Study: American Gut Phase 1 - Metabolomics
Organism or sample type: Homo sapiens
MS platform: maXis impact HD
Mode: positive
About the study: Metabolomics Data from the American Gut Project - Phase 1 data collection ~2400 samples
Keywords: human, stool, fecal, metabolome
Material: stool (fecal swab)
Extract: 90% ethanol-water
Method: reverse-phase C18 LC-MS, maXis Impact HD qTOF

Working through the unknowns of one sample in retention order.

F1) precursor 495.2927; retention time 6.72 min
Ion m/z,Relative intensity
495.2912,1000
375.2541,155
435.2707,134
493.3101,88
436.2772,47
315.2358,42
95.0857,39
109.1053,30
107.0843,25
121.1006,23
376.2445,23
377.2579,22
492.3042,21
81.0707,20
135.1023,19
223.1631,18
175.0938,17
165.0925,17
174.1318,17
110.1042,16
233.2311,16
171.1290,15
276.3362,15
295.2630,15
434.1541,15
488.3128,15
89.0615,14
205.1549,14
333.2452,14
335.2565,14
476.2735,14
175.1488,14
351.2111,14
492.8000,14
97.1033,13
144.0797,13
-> Best ion formula, uncertain: C25H44NaO8+.

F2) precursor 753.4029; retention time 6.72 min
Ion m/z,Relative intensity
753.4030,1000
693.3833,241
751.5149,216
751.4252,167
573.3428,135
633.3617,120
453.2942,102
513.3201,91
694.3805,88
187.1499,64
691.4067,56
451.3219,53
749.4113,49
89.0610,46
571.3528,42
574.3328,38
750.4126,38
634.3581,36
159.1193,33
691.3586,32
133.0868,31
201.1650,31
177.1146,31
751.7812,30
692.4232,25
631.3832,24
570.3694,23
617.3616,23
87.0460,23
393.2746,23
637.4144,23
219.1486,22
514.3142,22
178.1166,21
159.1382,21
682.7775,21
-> Neutral losses: C2H4O2 to 693.3833. Low-mass fragments fit 159.1382 C9H19O2+.

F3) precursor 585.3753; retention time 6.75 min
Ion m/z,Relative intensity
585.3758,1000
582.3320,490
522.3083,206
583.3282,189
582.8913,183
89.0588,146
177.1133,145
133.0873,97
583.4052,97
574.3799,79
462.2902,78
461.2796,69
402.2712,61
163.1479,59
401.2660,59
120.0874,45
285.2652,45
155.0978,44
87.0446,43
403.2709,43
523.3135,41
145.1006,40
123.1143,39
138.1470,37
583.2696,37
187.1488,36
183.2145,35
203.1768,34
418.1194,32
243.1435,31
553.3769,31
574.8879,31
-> Low-mass fragments fit 163.1479 C12H19+, 87.0446 C4H7O2+.

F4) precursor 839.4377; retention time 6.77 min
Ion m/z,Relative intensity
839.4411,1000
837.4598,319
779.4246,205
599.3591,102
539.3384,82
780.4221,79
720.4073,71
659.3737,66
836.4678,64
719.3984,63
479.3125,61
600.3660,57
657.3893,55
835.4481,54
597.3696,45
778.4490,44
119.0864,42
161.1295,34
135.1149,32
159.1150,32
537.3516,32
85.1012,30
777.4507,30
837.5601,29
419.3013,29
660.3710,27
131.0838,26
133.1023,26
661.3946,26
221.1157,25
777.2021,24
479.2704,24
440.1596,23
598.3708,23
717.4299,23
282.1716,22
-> Best ion formula, uncertain: C41H68NaO16+. A better scan would help confirm this.

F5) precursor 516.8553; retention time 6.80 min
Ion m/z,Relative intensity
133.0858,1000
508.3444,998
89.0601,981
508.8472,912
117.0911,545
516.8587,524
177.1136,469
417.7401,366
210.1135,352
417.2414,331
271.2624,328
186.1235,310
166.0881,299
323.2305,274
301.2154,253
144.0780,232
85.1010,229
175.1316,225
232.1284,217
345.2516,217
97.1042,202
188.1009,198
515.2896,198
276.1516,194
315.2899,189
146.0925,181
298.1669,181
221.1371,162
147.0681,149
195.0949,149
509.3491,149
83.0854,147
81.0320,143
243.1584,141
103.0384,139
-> Low-mass fragments fit 146.0925 C5H12N3O2+, 117.0911 C6H13O2+, 89.0601 C4H9O2+, 85.1010 C6H13+, 83.0854 C6H11+. Possible markers: 89.0601 (polyethylene glycol unit).

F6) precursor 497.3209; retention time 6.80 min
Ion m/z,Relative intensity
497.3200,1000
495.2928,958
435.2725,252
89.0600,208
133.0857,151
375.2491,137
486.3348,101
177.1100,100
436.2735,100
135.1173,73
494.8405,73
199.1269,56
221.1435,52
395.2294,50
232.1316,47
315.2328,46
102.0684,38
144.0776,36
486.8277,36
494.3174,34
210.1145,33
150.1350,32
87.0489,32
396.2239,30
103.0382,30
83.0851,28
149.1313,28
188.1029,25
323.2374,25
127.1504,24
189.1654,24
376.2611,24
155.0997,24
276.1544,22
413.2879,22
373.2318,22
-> Low-mass fragments fit 135.1173 C10H15+, 89.0600 C4H9O2+. Possible markers: 89.0600 (polyethylene glycol unit).

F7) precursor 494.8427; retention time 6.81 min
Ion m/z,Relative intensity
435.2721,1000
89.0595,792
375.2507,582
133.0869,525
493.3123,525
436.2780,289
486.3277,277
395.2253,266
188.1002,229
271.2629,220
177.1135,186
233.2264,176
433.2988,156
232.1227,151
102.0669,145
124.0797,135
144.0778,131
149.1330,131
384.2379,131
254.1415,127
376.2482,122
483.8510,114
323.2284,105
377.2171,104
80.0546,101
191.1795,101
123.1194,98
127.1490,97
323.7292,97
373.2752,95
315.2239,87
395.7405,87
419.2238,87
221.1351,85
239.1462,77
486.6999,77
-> Low-mass fragments fit 149.1330 C11H17+, 89.0595 C4H9O2+. Possible markers: 89.0595 (polyethylene glycol unit).

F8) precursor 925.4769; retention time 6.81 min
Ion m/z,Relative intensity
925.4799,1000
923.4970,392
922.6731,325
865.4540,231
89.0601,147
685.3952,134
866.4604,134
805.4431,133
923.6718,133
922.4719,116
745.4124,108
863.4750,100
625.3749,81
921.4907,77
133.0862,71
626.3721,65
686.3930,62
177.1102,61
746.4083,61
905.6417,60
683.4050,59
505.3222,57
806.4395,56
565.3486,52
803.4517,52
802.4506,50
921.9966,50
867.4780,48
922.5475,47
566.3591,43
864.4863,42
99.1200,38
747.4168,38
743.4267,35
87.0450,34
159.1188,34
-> Best ion formula, uncertain: C45H74NaO18+.

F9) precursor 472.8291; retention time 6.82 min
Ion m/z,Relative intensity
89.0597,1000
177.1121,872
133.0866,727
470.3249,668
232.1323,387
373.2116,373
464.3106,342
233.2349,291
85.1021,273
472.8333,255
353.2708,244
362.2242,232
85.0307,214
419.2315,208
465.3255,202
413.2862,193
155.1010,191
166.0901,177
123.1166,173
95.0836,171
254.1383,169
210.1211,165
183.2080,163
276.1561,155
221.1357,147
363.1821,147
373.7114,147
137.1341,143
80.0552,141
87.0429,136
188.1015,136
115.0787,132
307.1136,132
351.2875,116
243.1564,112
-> Low-mass fragments fit 123.1166 C9H15+, 89.0597 C4H9O2+. Possible markers: 89.0597 (polyethylene glycol unit).

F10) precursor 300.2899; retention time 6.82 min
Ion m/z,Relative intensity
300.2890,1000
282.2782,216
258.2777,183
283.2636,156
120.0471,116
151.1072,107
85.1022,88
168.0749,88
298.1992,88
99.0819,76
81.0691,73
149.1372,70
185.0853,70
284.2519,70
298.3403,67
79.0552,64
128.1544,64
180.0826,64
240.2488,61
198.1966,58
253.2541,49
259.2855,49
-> Composition C18H38NO2+; not identified further.

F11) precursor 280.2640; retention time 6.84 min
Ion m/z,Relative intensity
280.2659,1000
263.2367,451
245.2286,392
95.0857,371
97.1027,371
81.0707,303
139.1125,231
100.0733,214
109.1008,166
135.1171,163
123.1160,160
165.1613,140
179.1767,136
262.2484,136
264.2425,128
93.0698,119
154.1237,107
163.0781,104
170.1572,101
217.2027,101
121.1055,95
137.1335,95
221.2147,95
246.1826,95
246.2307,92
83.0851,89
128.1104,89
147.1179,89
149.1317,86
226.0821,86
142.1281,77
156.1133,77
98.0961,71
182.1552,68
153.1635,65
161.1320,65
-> Neutral losses: NH3 to 263.2367. Low-mass fragments fit 139.1125 C9H15O+, 135.1171 C10H15+, 98.0961 C6H12N+, 95.0857 C7H11+, 93.0698 C7H9+.

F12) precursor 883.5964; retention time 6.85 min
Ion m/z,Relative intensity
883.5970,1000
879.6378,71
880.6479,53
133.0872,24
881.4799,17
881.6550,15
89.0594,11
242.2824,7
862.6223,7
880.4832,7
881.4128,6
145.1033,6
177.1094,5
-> Best ion formula, uncertain: C43H88NaO16+. Another ion of the same compound would help confirm this.

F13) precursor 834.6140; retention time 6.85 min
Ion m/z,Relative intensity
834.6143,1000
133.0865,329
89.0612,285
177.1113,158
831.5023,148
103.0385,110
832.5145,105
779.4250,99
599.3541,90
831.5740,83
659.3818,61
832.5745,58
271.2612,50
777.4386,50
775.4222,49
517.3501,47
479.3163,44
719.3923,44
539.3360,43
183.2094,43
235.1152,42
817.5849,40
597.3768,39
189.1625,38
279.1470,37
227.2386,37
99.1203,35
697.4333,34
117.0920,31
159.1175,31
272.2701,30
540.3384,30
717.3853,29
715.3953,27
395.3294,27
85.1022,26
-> Best ion formula, uncertain: C41H88NO15+. A better scan would help confirm this.

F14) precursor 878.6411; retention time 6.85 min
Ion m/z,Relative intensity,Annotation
878.6413,1000,precursor
89.0599,351,C4H9O2+
875.5300,341,
133.0865,307,
876.5402,164,
177.1142,124,C11H15NO+•
876.5949,107,
103.0400,89,C4H7O3+
271.2654,88,
127.1483,71,C9H19+
315.2868,69,
221.1405,54,C13H19NO2+•
323.1643,42,C21H23O3+
191.0923,37,C8H15O5+
236.1203,37,C17H16O+•
235.1168,36,
411.2240,36,C18H35O10+
87.0448,33,C4H7O2+
117.0920,33,C6H13O2+
815.4307,33,
99.1188,31,
755.4045,31,
107.0692,30,
863.6304,29,
85.1042,29,
861.6155,29,C43H89O16+ loss of NH3
309.1806,27,
815.4871,27,
178.1131,26,
341.1830,26,
691.3508,26,
639.3803,26,
872.9242,26,
90.1030,25,
354.3023,25,
756.4623,25,
-> Best ion formula, uncertain: C43H92NO16+. Estimated probability 0.58.

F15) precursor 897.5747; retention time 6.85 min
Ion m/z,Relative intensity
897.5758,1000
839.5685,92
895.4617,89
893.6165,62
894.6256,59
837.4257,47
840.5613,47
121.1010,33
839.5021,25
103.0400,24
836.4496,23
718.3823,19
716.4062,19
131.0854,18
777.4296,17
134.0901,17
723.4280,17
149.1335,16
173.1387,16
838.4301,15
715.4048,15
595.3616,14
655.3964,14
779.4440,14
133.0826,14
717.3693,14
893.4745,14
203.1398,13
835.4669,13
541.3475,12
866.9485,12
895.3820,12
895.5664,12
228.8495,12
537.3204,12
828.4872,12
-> Low-mass fragments fit 131.0854 C10H11+, 121.1010 C9H13+.
